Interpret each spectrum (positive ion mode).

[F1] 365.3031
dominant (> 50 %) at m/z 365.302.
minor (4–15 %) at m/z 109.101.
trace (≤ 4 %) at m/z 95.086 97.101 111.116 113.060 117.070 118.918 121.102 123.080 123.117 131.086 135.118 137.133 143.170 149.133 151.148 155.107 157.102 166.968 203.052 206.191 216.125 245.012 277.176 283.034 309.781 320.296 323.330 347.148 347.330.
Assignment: Formula candidates: C23H41O3+, score 0.39. Fragments with one fitting formula: 157.102 C12H13+, 151.148 C11H19+, 149.133 C11H17+, 137.133 C10H17+, 135.118 C10H15+, 131.086 C10H11+, 123.117 C9H15+, 121.102 C9H13+, 117.070 C9H9+, 111.116 C8H15+, 109.101 C8H13+, 97.101 C7H13+, 95.086 C7H11+. Observed at 32.9 min.

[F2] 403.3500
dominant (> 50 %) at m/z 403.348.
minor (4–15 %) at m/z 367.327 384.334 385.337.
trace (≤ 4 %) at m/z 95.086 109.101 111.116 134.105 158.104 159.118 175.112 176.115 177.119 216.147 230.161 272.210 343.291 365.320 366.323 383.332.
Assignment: Fragments with one fitting formula: 159.118 C12H15+, 111.116 C8H15+, 109.101 C8H13+, 95.086 C7H11+. Observed at 33.9 min.

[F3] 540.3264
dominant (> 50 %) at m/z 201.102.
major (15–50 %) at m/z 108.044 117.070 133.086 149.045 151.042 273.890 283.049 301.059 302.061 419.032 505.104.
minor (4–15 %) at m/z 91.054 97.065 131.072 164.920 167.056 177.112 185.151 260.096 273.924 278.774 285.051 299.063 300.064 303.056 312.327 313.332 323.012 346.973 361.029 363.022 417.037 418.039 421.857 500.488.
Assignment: Fragments with one fitting formula: 117.070 C9H9+, 97.065 C6H9O+, 91.054 C7H7+. Observed at 33.5 min.

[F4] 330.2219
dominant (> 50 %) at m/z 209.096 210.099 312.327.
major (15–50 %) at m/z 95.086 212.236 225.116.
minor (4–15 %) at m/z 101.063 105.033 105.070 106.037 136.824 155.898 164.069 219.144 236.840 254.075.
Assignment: Fragments with one fitting formula: 105.070 C8H9+, 95.086 C7H11+. Observed at 32.3 min.

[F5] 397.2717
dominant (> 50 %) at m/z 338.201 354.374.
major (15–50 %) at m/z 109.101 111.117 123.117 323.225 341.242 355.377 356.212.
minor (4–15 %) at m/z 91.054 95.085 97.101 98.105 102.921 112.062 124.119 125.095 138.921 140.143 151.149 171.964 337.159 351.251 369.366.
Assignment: Fragments with one fitting formula: 151.149 C11H19+, 140.143 C9H18N+, 123.117 C9H15+, 111.117 C8H15+, 109.101 C8H13+, 97.101 C7H13+, 95.085 C7H11+, 91.054 C7H7+. Observed at 33.5 min.

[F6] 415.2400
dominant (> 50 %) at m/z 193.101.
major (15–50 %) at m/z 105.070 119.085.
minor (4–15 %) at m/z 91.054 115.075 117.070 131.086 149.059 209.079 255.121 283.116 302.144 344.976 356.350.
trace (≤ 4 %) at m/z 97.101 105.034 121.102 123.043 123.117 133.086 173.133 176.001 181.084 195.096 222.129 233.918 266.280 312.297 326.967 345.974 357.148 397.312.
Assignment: Fragments with one fitting formula: 131.086 C10H11+, 119.085 C9H11+, 117.070 C9H9+, 105.070 C8H9+, 91.054 C7H7+. Observed at 32.6 min.

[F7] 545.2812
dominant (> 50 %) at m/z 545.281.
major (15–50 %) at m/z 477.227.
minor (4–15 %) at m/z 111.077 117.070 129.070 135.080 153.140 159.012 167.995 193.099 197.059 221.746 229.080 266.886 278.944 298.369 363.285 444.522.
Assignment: Fragments with one fitting formula: 129.070 C10H9+, 117.070 C9H9+. Observed at 33.8 min.

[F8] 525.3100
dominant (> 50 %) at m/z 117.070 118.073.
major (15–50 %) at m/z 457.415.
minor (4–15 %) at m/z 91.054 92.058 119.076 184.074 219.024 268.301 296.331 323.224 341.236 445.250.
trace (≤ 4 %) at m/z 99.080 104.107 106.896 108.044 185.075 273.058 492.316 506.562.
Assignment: Fragments with one fitting formula: 117.070 C9H9+, 91.054 C7H7+. Observed at 33.5 min.

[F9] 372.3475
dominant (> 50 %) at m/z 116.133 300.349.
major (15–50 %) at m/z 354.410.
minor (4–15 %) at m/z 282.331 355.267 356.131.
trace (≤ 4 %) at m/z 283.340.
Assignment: Tentative composition C22H46NO3+. Some main peaks are unassigned, so the spectrum may be mixed. Observed at 32.1 min.

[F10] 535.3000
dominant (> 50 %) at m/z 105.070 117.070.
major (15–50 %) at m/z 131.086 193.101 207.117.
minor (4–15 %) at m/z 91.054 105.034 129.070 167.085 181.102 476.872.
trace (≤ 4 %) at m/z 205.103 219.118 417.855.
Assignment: Formula candidates: C40H39O+, score 0.78; C28H43N2O8+, score 0.09. Top candidate: [M+H]+ of C40H38O. Assuming C40H39O+: fragment formulas: 207.117 C16H15+, 193.101 C15H13+, 181.102 C14H13+, 167.085 C13H11+, 131.086 C10H11+, 129.070 C10H9+, 117.070 C9H9+, 105.070 C8H9+, 105.034 C7H5O+, 91.054 C7H7+. Observed at 32.3 min.

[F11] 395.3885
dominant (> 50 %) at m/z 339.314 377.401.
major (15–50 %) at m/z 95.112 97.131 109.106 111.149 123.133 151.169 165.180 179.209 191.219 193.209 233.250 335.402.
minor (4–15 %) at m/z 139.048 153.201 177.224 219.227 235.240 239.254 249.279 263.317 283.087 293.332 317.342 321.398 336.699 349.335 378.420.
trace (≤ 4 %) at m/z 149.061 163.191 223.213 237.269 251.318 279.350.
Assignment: The ion is C26H51O2+. This scan alone may not settle the call. Some main peaks are unassigned, so the spectrum may be mixed. Observed at 33.2 min.

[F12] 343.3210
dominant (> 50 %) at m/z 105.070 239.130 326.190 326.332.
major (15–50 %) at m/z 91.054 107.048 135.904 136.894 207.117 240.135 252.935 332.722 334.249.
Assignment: Tentative composition C21H43O3+. Some main peaks are unassigned, so the spectrum may be mixed. Observed at 32.0 min.

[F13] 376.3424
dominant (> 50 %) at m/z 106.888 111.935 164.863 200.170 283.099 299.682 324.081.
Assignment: Tentative composition C21H46NO4+. This scan alone may not settle the call. Observed at 33.3 min.

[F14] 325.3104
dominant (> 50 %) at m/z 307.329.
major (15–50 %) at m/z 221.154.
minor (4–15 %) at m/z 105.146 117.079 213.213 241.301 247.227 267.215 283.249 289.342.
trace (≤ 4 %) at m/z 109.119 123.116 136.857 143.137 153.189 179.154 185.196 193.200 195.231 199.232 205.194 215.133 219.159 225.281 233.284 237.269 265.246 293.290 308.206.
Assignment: The ion is C21H41O2+. This scan alone may not settle the call. Some main peaks are unassigned, so the spectrum may be mixed. Observed at 33.3 min.

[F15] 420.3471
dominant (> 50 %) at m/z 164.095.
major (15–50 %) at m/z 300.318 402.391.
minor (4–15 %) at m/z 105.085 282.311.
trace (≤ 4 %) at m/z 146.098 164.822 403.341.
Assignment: The ion is C26H46NO3+. This scan alone may not settle the call. Some main peaks are unassigned, so the spectrum may be mixed. Observed at 32.0 min.

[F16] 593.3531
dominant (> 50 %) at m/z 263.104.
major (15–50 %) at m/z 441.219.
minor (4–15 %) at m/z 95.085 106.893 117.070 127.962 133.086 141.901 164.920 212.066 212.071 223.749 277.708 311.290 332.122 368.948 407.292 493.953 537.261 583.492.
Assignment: Fragments with one fitting formula: 133.086 C6H13O3+, 117.070 C9H9+, 95.085 C7H11+. Observed at 32.1 min.

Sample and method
Source: Homo sapiens
Instrument: LTQ Orbitrap Velos
Preparation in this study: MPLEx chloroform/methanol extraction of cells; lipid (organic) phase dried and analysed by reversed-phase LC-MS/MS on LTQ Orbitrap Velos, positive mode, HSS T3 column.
Study design: Lipidomics of primary human airway epithelial cells infected with recombinant icMERS-CoV or mock-treated, sampled over a 0 to 48 h time course. The design compares infected with time-matched mock cells to define the host lipid response.
Run details: material: primary human airway epithelial cells; method: lipidomics, positive mode, LC-MS/MS, LTQ Orbitrap Velos; time: 12 h; extract: MPLEx chloroform/methanol, lipid phase; treatment: icMERS-CoV infection
Dataset: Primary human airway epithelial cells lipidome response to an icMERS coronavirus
